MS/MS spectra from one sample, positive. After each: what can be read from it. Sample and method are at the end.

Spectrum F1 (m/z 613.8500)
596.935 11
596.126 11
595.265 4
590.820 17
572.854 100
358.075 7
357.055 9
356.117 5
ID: Reads as inorganic or metal-containing ion. This scan alone may not settle the call. It comes off at 325 s.

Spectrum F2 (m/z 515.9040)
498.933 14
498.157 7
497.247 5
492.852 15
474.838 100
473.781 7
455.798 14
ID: Reads as inorganic or metal-containing ion. This scan alone may not settle the call. It comes off at 328 s.

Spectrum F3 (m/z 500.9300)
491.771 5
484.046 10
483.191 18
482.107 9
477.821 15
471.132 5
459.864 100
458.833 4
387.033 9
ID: Reads as inorganic or metal-containing ion. This scan alone may not settle the call. It comes off at 330 s.

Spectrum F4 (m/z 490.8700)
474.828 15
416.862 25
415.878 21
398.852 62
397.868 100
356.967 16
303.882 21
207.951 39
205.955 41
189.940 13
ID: Reads as inorganic or metal-containing ion. It comes off at 333 s.

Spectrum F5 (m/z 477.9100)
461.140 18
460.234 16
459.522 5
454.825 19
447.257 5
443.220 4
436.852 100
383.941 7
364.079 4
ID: Reads as inorganic or metal-containing ion. This scan alone may not settle the call. It comes off at 339 s.

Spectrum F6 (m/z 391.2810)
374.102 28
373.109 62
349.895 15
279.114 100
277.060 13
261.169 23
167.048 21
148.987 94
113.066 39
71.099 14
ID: Tentative composition C24H39O4+. This scan alone may not settle the call. Some main peaks are unassigned, so the spectrum may be mixed. It comes off at 340 s.

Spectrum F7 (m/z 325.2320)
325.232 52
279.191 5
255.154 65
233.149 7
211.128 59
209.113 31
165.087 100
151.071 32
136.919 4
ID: Ranked ion formulas (unconfirmed): C17H34NaO4+ (84% of fragment height). It comes off at 341 s.

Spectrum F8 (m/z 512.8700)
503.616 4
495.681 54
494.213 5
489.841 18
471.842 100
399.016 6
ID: Reads as inorganic or metal-containing ion. This scan alone may not settle the call. It comes off at 345 s.

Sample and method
Organism: Homo sapiens
Instrument: LTQ Orbitrap Velos
Preparation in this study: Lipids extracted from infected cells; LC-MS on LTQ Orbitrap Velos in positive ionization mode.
Sample metadata: strain: 2B4; treatment: mock infection; method: lipidomics, positive ionization, LTQ Orbitrap Velos; material: cells; time: 24 h post-infection; dose: MOI 5
Project: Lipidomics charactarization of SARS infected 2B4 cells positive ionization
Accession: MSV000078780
